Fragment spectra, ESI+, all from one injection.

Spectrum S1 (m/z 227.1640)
	81.0705 -> 6 C6H9+
	85.0654 -> 7 C5H9O+
	90.9771 -> 57
	93.0703 -> 11 C7H9+
	95.0860 -> 10 C7H11+
	97.0652 -> 7 C6H9O+
	99.0444 -> 15 C5H7O2+
	99.0809 -> 14 C6H11O+
	107.0858 -> 14 C8H11+
	109.0649 -> 7 C7H9O+
	109.1015 -> 100 C8H13+
	119.0855 -> 9 C9H11+
	121.1015 -> 12 C9H13+
	123.0806 -> 39 C8H11O+
	125.0963 -> 23 C8H13O+
	127.0758 -> 7 C7H11O2+
	127.1118 -> 31 C8H15O+
	133.1012 -> 19
	135.0805 -> 6
	149.0959 -> 6 C10H13O+ (C3H10O2 lost)
	149.1323 -> 14 C11H17+ (C2H6O3 lost)
	151.1118 -> 43 C10H15O+ (C3H8O2 lost)
	163.0024 -> 6
	167.1427 -> 8 C11H19O+ (C2H4O2 lost)
	169.1219 -> 7 C10H17O2+ (C3H6O lost)
	173.1323 -> 13 C13H17+ (3 H2O lost)
	191.1428 -> 19 C13H19O+ (2 H2O lost)
	209.1533 -> 35 C13H21O2+ (H2O lost)
C13H23O3+; most likely C13H22O3 as [M+H]+. No structure assigned. Retention 289 s.
Possible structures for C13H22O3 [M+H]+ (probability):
- 6,6-dimethyl-2,5,10-undecanetrione, CC(=O)CCCC(C)(C)C(=O)CCC(C)=O: 19%
- other: 81%

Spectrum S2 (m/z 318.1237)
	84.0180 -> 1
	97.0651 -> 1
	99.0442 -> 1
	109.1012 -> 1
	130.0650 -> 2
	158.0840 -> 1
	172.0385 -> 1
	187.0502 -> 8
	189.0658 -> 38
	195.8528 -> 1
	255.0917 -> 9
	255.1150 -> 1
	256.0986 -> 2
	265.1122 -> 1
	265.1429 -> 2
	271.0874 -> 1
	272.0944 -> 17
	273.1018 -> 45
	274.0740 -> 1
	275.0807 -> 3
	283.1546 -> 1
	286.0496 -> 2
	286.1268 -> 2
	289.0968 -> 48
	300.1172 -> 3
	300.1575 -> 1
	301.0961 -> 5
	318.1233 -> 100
The ion is C19H16N3O2+. Retention 279 s.

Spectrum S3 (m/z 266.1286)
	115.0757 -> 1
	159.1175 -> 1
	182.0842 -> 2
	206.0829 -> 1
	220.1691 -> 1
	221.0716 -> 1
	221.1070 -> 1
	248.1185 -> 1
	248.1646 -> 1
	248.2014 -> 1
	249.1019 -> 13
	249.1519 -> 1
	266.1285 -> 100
C16H16N3O+; most likely C16H15N3O as [M+H]+. No structure assigned. Retention 260 s.

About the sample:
Source given for the study: environmental samples
Mass spectrometer: Q Exactive
Preparation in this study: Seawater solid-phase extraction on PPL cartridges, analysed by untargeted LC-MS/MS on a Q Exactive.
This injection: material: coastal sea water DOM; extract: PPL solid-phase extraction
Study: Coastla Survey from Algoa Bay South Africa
